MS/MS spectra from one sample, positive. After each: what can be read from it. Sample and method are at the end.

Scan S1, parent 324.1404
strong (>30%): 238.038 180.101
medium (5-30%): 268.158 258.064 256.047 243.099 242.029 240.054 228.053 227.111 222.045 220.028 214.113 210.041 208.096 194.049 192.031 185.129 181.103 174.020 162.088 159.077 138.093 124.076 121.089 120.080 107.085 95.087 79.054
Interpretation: Precursor loses C6H10O5 to 162.088. By mass alone: 124.076 C7H10NO+, 107.085 C8H11+, 79.054 C6H7+. Observed at 297 s.

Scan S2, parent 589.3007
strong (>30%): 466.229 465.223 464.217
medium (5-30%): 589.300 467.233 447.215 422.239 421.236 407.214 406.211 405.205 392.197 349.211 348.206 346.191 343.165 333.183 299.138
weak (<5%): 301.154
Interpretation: Ion C33H41N4O6+, likely [M+H]+ of C33H40N4O6; structure open. Observed at 299 s.
Assigned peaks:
- 299.138: C17H19N2O3+
- 301.154: C17H21N2O3+
- 333.183: C23H25O2+
- 343.165: C19H23N2O4+
- 346.191: C22H24N3O+
- 348.206: C22H26N3O+
- 405.205: C26H29O4+
- 406.211: C24H28N3O3+
- 447.215: C28H31O5+
- 464.217: C26H30N3O5+
- 465.223: C26H31N3O5+•
- 589.300: C33H41N4O6+ precursor
Structure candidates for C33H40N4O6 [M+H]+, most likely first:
- 13% CC=C1C(=CC2=NC(=Cc3[nH]c(CC4NC(=O)C(CC)=C4C)c(C)c3CCC(=O)O)C(CCC(=O)O)=C2C)NC(=O)C1C (in silico)
- 87% not listed

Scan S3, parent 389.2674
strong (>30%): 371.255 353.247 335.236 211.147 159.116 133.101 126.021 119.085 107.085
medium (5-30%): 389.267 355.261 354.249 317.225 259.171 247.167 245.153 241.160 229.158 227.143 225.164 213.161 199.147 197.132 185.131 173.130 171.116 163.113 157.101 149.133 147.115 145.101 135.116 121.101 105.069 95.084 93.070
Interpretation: Likely 2b-Hydroxycholate, CC(CCC(=O)O)C1CCC2C3C(O)CC4CC(O)C(O)CC4(C)C3CC(O)C12C or a close isomer (C24H40O6, [M+H-2H2O]+). Observed at 297 s.
Assigned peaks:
- 93.070: C7H9+
- 105.069: C8H9+
- 107.085: C8H11+
- 119.085: C9H11+
- 121.101: C9H13+
- 133.101: C10H13+
- 135.116: C10H15+
- 145.101: C11H13+
- 157.101: C12H13+
- 159.116: C12H15+
- 171.116: C13H15+
- 197.132: C15H17+
- 199.147: C15H19+
- 211.147: C16H19+
- 225.164: C17H21+
- 227.143: C16H19O+
- 229.158: C16H21O+
- 245.153: C16H21O2+
- 317.225: C24H29+ (loss of H8O4)
- 335.236: C24H31O+ (loss of 3 H2O)
- 353.247: C24H33O2+ (loss of 2 H2O)
- 389.267: C24H37O4+ precursor
Structure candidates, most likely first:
- 13% 3-Dehydrocholic acid, CC(CCC(=O)O)C1CCC2C3C(O)CC4CC(=O)CCC4(C)C3CC(O)C12C as [M+H-H2O]+
- 6% 2b-Hydroxycholate, CC(CCC(=O)O)C1CCC2C3C(O)CC4CC(O)C(O)CC4(C)C3CC(O)C12C as [M+H-2H2O]+
- 5% CC(CCC(=O)O)C1CCC2C3CCC4CC(O)CC(=O)C4(C)C3CC(O)C12C as [M+H-H2O]+
- 4% 3,12-Diketocholanic acid, CC(CCC(=O)O)C1CCC2C3CCC4CC(=O)CCC4(C)C3CC(=O)C12C as [M+H]+
- 72% not listed

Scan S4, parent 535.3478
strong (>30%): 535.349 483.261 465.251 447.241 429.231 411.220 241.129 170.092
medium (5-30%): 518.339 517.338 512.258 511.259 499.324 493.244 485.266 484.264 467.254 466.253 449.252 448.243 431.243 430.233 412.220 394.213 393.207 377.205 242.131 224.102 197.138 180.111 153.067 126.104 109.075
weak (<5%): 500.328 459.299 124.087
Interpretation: Best ion formula, uncertain: C28H47N4O6+. Much of the strong signal is not assigned to this ion. Observed at 283 s.

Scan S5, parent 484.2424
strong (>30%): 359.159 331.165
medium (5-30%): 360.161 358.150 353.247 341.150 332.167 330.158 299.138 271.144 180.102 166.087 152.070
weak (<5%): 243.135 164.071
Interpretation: The ion is C26H34N3O6+. A better scan would help confirm this. Observed at 292 s.
Assigned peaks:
- 152.070: C8H10NO2+
- 164.071: C9H10NO2+
- 180.102: C10H14NO2+
- 271.144: C16H19N2O2+
- 299.138: C17H19N2O3+
- 331.165: C18H23N2O4+
- 341.150: C19H21N2O4+
- 353.247: C24H33O2+
- 358.150: C19H22N2O5+•
- 359.159: C19H23N2O5+

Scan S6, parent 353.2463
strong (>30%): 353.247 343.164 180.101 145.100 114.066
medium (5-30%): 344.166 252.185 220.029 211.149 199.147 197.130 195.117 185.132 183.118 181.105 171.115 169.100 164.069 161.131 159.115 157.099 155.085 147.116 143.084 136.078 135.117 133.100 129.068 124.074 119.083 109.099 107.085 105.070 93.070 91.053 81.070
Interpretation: The ion is C24H33O2+. A better scan would help confirm this. Much of the strong signal is not assigned to this ion. Observed at 295 s.

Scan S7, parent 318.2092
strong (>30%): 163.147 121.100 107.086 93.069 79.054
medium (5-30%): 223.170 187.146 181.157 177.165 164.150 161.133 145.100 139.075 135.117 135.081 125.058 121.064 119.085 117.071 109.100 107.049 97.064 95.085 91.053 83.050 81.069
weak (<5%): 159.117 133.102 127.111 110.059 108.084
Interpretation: Tentative formulas, best first: C16H32NO3S+, score 0.73. The first would be C16H31NO3S as [M+H]+. If C16H32NO3S+: fragments: 181.157 C12H21O+, 163.147 C12H19+, 161.133 C12H17+, 159.117 C12H15+, 145.100 C11H13+, 139.075 C8H11O2+, 135.117 C10H15+, 135.081 C9H11O+, 133.102 C10H13+, 127.111 C8H15O+, 121.100 C9H13+, 121.064 C8H9O+, 119.085 C9H11+, 110.059 C6H8NO+, 107.086 C8H11+, 107.049 C7H7O+, 97.064 C6H9O+, 95.085 C7H11+, 93.069 C7H9+, 91.053 C7H7+, 81.069 C6H9+, 79.054 C6H7+. Observed at 288 s.

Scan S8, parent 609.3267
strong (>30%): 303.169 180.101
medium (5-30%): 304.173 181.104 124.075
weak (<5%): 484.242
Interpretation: Ion C33H45N4O7+, likely [M+H]+ of C33H44N4O7; structure open. Class: Tetrapyrroles and derivatives. Observed at 291 s.
Assigned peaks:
- 124.075: C7H10NO+
- 180.101: C10H14NO2+
- 303.169: C17H23N2O3+
- 484.242: C26H34N3O6+
Structure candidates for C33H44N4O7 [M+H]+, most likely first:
- 30% CCC1=C(C)C(Cc2[nH]c(Cc3[nH]c(CC4NC(=O)C(C)=C4CCO)c(C)c3CCC(=O)O)c(CCC(=O)O)c2C)NC1=O
- 4% CC=C1C(=O)NC(Cc2[nH]c(Cc3[nH]c(=CC4NC(=O)C(C)C4CC)c(=CO)c3CCC(=O)O)c(CCC(=O)O)c2C)C1C
- 4% CCC1C(=O)NC(Cc2[nH]c(Cc3[nH]c(C=C4NC(=O)C(C)C4CC)c(C)c3CCC(=O)O)c(CCC(=O)O)c2C)C1=CO
- 62% not listed

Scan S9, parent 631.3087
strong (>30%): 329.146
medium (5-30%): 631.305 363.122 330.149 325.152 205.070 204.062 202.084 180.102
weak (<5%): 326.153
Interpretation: Best ion formula, uncertain: C33H44N4NaO7+. Observed at 297 s.
Assigned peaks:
- 202.084: C10H13NNaO2+
- 204.062: C9H11NNaO3+
- 329.146: C16H22N2NaO4+
- 363.122: C22H19O5+
- 631.305: C33H44N4NaO7+ precursor
Structure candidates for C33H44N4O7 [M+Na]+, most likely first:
- 25% CCC1=C(C)C(Cc2[nH]c(Cc3[nH]c(CC4NC(=O)C(C)=C4CCO)c(C)c3CCC(=O)O)c(CCC(=O)O)c2C)NC1=O
- 75% not listed

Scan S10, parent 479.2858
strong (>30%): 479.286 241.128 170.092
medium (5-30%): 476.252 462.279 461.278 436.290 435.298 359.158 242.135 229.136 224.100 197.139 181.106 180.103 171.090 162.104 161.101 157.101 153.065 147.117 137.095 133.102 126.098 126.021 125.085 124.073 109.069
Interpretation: Best ion formula, uncertain: C24H39N4O6+. Observed at 270 s.
Assigned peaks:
- 124.073: C5H8N4+•
- 137.095: C9H13O+
- 153.065: C7H9N2O2+
- 157.101: C12H13+
- 170.092: C7H12N3O2+
- 197.139: C9H17N4O+
- 241.128: C10H17N4O3+
- 242.135: C7H20N3O6+
- 479.286: C24H39N4O6+ precursor

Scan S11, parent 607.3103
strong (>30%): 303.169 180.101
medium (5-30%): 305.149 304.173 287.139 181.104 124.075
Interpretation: Ion C33H43N4O7+, likely [M+H]+ of C33H42N4O7; structure open. Observed at 302 s.
Assigned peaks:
- 124.075: C7H10NO+
- 180.101: C10H14NO2+
- 287.139: C16H19N2O3+
- 303.169: C17H23N2O3+
- 305.149: C16H21N2O4+

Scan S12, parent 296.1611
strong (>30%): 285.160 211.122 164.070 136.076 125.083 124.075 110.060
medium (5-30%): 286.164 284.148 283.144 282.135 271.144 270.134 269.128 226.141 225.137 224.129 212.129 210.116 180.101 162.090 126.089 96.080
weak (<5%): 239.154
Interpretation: By mass alone: 136.076 C8H10NO+, 110.060 C6H8NO+, 96.080 C6H10N+. Commonly read as 136.076 (tyrosine immonium), though other structures fit. Observed at 272 s.

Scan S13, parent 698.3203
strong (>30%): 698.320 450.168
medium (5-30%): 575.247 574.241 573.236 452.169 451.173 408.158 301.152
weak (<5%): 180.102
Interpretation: Ion C35H48N5O8S+, likely [M+H]+ of C35H47N5O8S; structure open. Observed at 269 s.
Assigned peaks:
- 180.102: C10H14NO2+
- 301.152: C9H25N4O5S+
- 408.158: C19H26N3O5S+
- 450.168: C21H28N3O6S+
- 452.169: C25H26NO7+
- 573.236: C28H37N4O7S+
- 574.241: C33H36NO8+
- 698.320: C35H48N5O8S+ precursor
Structure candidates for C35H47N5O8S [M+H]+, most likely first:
- 15% C=CC1=C(C)C(Cc2[nH]c(Cc3[nH]c(CC4NC(=O)C(CC)=C4C)c(C)c3CCC(=O)O)c(CCC(=O)NCCS(=O)(=O)O)c2C)NC1=O (in silico)
- 85% not listed

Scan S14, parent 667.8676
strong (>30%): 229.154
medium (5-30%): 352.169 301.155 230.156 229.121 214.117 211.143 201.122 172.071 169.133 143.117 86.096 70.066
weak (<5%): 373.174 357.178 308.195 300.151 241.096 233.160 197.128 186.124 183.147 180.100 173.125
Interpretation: By mass alone: 169.133 C9H17N2O+, 86.096 C5H12N+. Observed at 273 s.

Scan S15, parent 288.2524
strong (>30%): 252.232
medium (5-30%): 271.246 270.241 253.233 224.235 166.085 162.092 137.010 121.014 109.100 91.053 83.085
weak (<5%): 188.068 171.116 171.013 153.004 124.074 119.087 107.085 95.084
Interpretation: Ion C16H34NO3+, likely [M+H]+ of C16H33NO3; structure open. A better scan would help confirm this. Observed at 287 s.
Assigned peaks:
- 83.085: C6H11+
- 91.053: C7H7+
- 107.085: C8H11+
- 109.100: C8H13+
- 252.232: C16H30NO+ (loss of 2 H2O)
- 270.241: C16H32NO2+ (loss of H2O)

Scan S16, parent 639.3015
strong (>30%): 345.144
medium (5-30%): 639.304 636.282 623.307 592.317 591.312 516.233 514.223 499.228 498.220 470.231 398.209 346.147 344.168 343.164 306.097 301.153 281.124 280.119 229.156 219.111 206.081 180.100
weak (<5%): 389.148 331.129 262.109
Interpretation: Ion C33H43N4O9+, likely [M+H]+ of C33H42N4O9; structure open. Class: Tetrapyrroles and derivatives. A better scan would help confirm this. Observed at 270 s.
Assigned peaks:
- 206.081: C11H12NO3+
- 280.119: C17H16N2O2+•
- 301.153: C17H21N2O3+
- 306.097: C15H16NO6+
- 343.164: C19H23N2O4+
- 345.144: C18H21N2O5+
- 389.148: C23H21N2O4+
- 398.209: C27H28NO2+
- 470.231: C30H32NO4+
- 498.220: C26H32N3O7+
- 516.233: C26H34N3O8+
- 639.304: C33H43N4O9+ precursor

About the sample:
Sample origin: Acinonyx jubatus
Acquired on: maXis
Material: feces
Health: healthy
Treatment: diet change to new meat diet
Time: DAY 4
Method: C18 positive ESI maXis
Project: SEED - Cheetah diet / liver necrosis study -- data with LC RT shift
